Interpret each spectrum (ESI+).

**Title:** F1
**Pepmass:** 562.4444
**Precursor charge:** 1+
1. 320.220; 100 C17H31NNaO3+
2. 348.251; 24 C19H35NNaO3+
3. 334.237; 15
4. 338.235; 11
5. 321.227; 7
6. 505.438; 7
7. 98.021; 4
8. 474.733; 4
9. 104.107; 3
10. 521.965; 3
11. 90.112; 3
12. 384.271; 3
13. 288.692; 3
14. 482.733; 3
15. 389.716; 3
16. 556.529; 3
17. 349.256; 3
18. 149.133; 3
19. 296.939; 3
20. 392.329; 3
21. 53.981; 3
22. 94.104; 3
23. 82.966; 3
24. 94.969; 3
Annotation: Ion C32H61NNaO5+, likely [M+Na]+ of C32H61NO5; structure open. Confidence 0.93. Retention 23.5 min.
Possible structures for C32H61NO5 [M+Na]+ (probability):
  CC(C)CCCCCCCCCCCC(=O)OC(CCCCCCCCCC(C)C)CC(=O)NCC(=O)O (0.30)
  2-(8-pentadecanoyloxypentadecanoylamino)acetic acid, CCCCCCCCCCCCCCC(=O)OC(CCCCCCC)CCCCCCC(=O)NCC(=O)O (0.08)
  CCCCCCCCCCCCC(CC(=O)NCC(=O)O)OC(=O)CCCCCCCCCCCC(C)C (in silico) (0.04)
  CC(C)CCCCCCCCCCC(=O)OC(CCCCCCCCCCC(C)C)CC(=O)NCC(=O)O (0.03)
  not listed (0.55)

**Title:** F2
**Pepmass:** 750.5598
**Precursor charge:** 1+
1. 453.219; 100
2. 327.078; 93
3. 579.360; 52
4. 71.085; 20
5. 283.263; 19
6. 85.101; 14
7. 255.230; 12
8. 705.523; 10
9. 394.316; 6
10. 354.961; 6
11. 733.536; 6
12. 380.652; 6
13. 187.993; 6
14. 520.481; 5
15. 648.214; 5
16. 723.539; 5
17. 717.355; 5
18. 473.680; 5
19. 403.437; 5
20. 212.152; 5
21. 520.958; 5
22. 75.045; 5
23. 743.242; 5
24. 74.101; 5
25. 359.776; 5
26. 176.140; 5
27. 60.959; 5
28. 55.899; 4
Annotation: Small ions: 85.101 C6H13+, 71.085 C5H11+. Retention 23.5 min.

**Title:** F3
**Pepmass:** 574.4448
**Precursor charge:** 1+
1. 574.445; 100 C33H61NNaO5+ (precursor)
2. 334.237; 100 C20H32NO3+
3. 348.251; 45 C19H35NNaO3+
4. 223.098; 5
5. 412.040; 5
6. 200.796; 5
7. 320.263; 5
8. 373.034; 4
9. 340.923; 4
10. 352.778; 4
11. 136.908; 4
12. 99.883; 4
13. 264.144; 4
14. 100.855; 4
15. 125.007; 4
Annotation: Ion C33H61NNaO5+, likely [M+Na]+ of C33H61NO5; structure open. This scan alone may not settle the call. Confidence 0.92. Retention 23.7 min.
Possible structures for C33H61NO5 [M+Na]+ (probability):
  CC(C)CCCCCCCC=CCCC(=O)OC(CCCCCCCCCCC(C)C)CC(=O)NCC(=O)O (0.21)
  2-[8-[(Z)-pentadec-9-enoyl]oxyhexadecanoylamino]acetic acid, CCCCCC=CCCCCCCCC(=O)OC(CCCCCCCC)CCCCCCC(=O)NCC(=O)O (0.12)
  not listed (0.67)

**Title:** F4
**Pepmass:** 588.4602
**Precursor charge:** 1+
1. 348.251; 100 C19H35NNaO3+
2. 349.255; 10
3. 366.261; 8 C19H37NNaO4+
4. 334.240; 5
5. 531.457; 5
6. 98.021; 3
7. 288.207; 3
8. 468.260; 2
9. 168.945; 2
10. 263.194; 2
11. 438.865; 2
12. 227.759; 2
13. 243.297; 2
14. 75.905; 2
15. 232.753; 2
16. 354.191; 2
17. 255.234; 2
18. 92.949; 2
19. 322.858; 2
20. 80.019; 2
Annotation: [M+Na]+ of C34H63NO5; a weak lead is CCCCCC=CCCCCCCCC(=O)OC(CCCCCCCC)CCCCCCCC(=O)NCC(=O)O or something close to it. This ion alone may not settle the call. Confidence 0.51. Retention 23.8 min.

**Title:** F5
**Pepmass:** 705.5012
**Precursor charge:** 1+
1. 327.078; 100 C18H16O4P+
2. 453.219; 39 C27H34O4P+
3. 328.082; 14
4. 454.222; 8
5. 71.083; 8
6. 579.360; 7 C36H52O4P+
7. 71.087; 7
8. 85.103; 7
9. 85.098; 5
10. 251.046; 3
Annotation: Tentative composition C45H70O4P+. Confidence 0.67. Retention 23.9 min.
Possible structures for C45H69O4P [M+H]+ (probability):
  tris(2-nonylphenyl) phosphate, CCCCCCCCCc1ccccc1OP(=O)(Oc1ccccc1CCCCCCCCC)Oc1ccccc1CCCCCCCCC (0.09)
  tris[2-(7-methyloctyl)phenyl] phosphate, CC(C)CCCCCCc1ccccc1OP(=O)(Oc1ccccc1CCCCCCC(C)C)Oc1ccccc1CCCCCCC(C)C (0.07)
  tris(4-nonylphenyl) phosphate, CCCCCCCCCc1ccc(OP(=O)(Oc2ccc(CCCCCCCCC)cc2)Oc2ccc(CCCCCCCCC)cc2)cc1 (0.07)
  CCCCCCC(C)(C)c1ccc(OP(=O)(Oc2ccc(C(C)(C)CCCCCC)cc2)Oc2ccc(C(C)(C)CCCCCC)cc2)cc1 (in silico) (0.04)
  not listed (0.73)

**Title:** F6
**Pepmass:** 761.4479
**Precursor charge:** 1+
1. 325.235; 100 C17H34NaO4+
2. 535.451; 85 C32H64NaO2S+
3. 285.243; 42 C17H33O3+
4. 91.057; 29 C4H11S+
5. 299.062; 28
6. 167.055; 27 C5H11O6+
7. 184.074; 26 C9H12O4+•
8. 300.062; 21
9. 249.004; 21 C6H10NaO7S+
10. 301.063; 16
11. 230.995; 16
12. 307.228; 13
13. 149.022; 13
14. 341.054; 12 C11H17O10S+
15. 239.096; 11
16. 535.371; 11
17. 453.293; 9
18. 360.037; 9
19. 225.043; 9 C7H13O6S+
20. 345.984; 9
21. 149.046; 8
22. 302.064; 8
23. 359.031; 8
24. 168.057; 8
25. 322.335; 8
26. 160.852; 7
27. 212.984; 7 C6H6NaO5S+
28. 86.097; 7
29. 123.116; 6 C9H15+
30. 644.086; 5
31. 236.152; 5
32. 174.991; 5 C2H7O7S+
33. 196.772; 5
34. 204.144; 5
35. 151.041; 5
36. 240.098; 5
Annotation: Ion C37H70NaO12S+, likely [M+Na]+ of C37H70O12S; structure open. Likely class: Glycerolipids. This scan alone may not settle the call. Confidence 0.87. Retention 24.1 min.

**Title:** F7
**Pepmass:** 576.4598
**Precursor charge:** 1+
1. 334.235; 100 C18H33NNaO3+
2. 335.238; 12
3. 352.247; 10 C20H34NO4+
4. 348.256; 7
5. 519.454; 6
6. 98.022; 5 C2H5NNaO2+
7. 551.894; 4
8. 384.828; 3
9. 76.091; 3
10. 320.221; 3
11. 337.402; 3
12. 494.938; 3
13. 492.741; 3
14. 75.020; 3
15. 112.842; 3
16. 169.989; 3
17. 182.131; 3
18. 280.042; 3
19. 170.002; 3
20. 224.926; 2
Annotation: [M+Na]+ of C33H63NO5; probably NAGly 15:0/16:0, CCCCCCCCCCCCCCC(=O)OC(CCCCCCCC)CCCCCCC(=O)NCC(=O)O or a near isomer. This scan alone may not settle the call. Confidence 0.81. Retention 24.1 min.
Possible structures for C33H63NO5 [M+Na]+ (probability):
  NAGly 15:0/16:0, CCCCCCCCCCCCCCC(=O)OC(CCCCCCCC)CCCCCCC(=O)NCC(=O)O (0.45)
  Topostin B-553, CCCCCCCCCCCCCC(CC(=O)NCC(=O)O)OC(=O)CCCCCCCCCCCC(C)C (0.16)
  CC(C)CCCCCCCCCCCC(=O)OC(CCCCCCCCCCC(C)C)CC(=O)NCC(=O)O (0.10)
  CC(C)CCCCCCCCCCCC(CC(=O)NCC(=O)O)OC(=O)CCCCCCCCCCC(C)C (0.03)
  not listed (0.26)

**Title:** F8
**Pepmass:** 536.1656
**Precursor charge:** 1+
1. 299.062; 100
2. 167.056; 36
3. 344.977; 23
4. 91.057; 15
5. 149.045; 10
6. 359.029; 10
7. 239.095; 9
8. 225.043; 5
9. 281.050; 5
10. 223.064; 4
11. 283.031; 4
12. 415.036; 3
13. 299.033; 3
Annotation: Likely siloxane background ion. Confidence 0.95. Retention 24.1 min.

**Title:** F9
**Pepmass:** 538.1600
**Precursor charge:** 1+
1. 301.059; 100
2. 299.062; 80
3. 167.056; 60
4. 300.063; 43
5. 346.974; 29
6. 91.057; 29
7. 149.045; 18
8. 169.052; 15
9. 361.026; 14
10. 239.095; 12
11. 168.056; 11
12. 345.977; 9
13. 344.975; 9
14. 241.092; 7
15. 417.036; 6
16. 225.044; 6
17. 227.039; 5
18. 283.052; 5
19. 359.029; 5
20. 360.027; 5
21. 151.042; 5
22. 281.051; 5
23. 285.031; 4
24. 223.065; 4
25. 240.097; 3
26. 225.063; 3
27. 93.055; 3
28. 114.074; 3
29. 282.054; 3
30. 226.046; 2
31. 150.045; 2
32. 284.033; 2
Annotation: Small ions: 168.056 C10H6N3+, 149.045 C5H9O5+. Retention 24.1 min.

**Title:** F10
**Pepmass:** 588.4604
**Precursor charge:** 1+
1. 348.251; 100 C19H35NNaO3+
2. 349.255; 13
3. 362.267; 9 C20H37NNaO3+
4. 348.216; 4
5. 348.194; 3
Annotation: Ion C34H63NNaO5+, likely [M+Na]+ of C34H63NO5; structure open. Confidence 0.98. Retention 24.2 min.
Possible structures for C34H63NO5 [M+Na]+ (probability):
  CC(C)CCCCCCCC=CCCC(=O)OC(CCCCCCCCCCCC(C)C)CC(=O)NCC(=O)O (0.30)
  CCCCCC=CCCCCCCCC(=O)OC(CCCCCCCC)CCCCCCCC(=O)NCC(=O)O (0.14)
  2-[9-[(Z)-tetradec-9-enoyl]oxyoctadecanoylamino]acetic acid, CCCCC=CCCCCCCCC(=O)OC(CCCCCCCCC)CCCCCCCC(=O)NCC(=O)O (0.03)
  not listed (0.53)

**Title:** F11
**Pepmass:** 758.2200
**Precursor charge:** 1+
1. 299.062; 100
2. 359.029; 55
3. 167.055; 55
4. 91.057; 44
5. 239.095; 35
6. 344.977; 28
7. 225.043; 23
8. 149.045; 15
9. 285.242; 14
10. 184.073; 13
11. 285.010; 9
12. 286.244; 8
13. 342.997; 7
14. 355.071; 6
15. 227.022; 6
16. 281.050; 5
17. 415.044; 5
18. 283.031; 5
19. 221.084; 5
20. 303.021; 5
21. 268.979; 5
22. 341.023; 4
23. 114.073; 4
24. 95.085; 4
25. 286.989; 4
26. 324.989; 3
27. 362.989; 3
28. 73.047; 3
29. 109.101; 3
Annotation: Likely siloxane background ion. Confidence 0.95. Retention 24.2 min.

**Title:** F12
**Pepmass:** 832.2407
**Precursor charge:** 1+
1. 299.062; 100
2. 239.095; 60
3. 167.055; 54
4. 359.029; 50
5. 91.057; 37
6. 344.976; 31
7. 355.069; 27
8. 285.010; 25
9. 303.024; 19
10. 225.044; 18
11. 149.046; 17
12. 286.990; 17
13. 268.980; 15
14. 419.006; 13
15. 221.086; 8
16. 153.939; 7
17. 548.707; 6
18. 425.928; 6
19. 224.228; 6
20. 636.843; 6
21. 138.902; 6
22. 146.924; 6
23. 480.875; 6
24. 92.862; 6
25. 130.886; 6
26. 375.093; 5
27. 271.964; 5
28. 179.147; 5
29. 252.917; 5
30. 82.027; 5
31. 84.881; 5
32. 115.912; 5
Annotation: Likely siloxane background ion. Confidence 0.95. Retention 24.3 min.

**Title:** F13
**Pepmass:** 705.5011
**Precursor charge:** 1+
1. 327.078; 100 C18H16O4P+
2. 453.219; 38 C27H34O4P+
3. 71.085; 16 C5H11+
4. 85.101; 11 C6H13+
5. 579.377; 7
6. 251.045; 6
7. 57.069; 3
Annotation: Tentative composition C45H70O4P+. Confidence 0.67. Retention 24.4 min.
Possible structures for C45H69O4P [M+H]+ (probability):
  tris(2-nonylphenyl) phosphate, CCCCCCCCCc1ccccc1OP(=O)(Oc1ccccc1CCCCCCCCC)Oc1ccccc1CCCCCCCCC (0.09)
  tris[2-(7-methyloctyl)phenyl] phosphate, CC(C)CCCCCCc1ccccc1OP(=O)(Oc1ccccc1CCCCCCC(C)C)Oc1ccccc1CCCCCCC(C)C (0.07)
  tris(4-nonylphenyl) phosphate, CCCCCCCCCc1ccc(OP(=O)(Oc2ccc(CCCCCCCCC)cc2)Oc2ccc(CCCCCCCCC)cc2)cc1 (0.07)
  CCCCCCC(C)(C)c1ccc(OP(=O)(Oc2ccc(C(C)(C)CCCCCC)cc2)Oc2ccc(C(C)(C)CCCCCC)cc2)cc1 (in silico) (0.04)
  not listed (0.73)

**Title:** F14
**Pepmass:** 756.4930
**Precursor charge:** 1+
1. 285.243; 100 C17H33O3+
2. 211.206; 13 C14H27O+
3. 95.086; 12 C7H11+
4. 495.456; 11 C35H59O+
5. 229.217; 8 C14H29O2+
6. 109.101; 8 C8H13+
7. 85.101; 7 C6H13+
8. 71.085; 7 C5H11+
9. 191.001; 6 C6H7O5S+
10. 123.117; 5 C9H15+
11. 81.070; 5 C6H9+
12. 57.070; 4
13. 111.117; 4
14. 97.102; 3
15. 247.229; 3
16. 137.133; 3
17. 83.086; 3
18. 193.195; 2
Annotation: Probably SQDG 28:0, C37H70O12S, as [M+NH4]+. Confidence 0.76. Retention 24.5 min.

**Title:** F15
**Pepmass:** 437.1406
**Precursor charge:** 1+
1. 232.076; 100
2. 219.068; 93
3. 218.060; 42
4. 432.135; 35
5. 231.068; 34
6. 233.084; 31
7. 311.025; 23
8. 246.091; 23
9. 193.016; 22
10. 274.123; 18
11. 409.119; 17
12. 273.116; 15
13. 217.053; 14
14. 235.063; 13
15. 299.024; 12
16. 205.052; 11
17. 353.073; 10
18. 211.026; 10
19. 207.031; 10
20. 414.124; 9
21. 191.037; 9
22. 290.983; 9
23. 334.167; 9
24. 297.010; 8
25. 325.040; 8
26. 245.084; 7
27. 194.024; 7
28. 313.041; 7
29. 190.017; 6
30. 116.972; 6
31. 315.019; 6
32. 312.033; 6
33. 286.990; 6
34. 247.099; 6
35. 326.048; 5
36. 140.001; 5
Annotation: Formula candidates: C20H26ClN4O3S+ (87% of fragment height). Retention 24.9 min.

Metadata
Source given for the study: environmental samples
Mass spectrometer: Q Exactive
Preparation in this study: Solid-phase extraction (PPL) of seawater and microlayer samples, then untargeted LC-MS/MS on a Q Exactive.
Setting: seaspray mesocosm
Material: total organic matter
Extract: solid-phase extraction (PPL)
Study: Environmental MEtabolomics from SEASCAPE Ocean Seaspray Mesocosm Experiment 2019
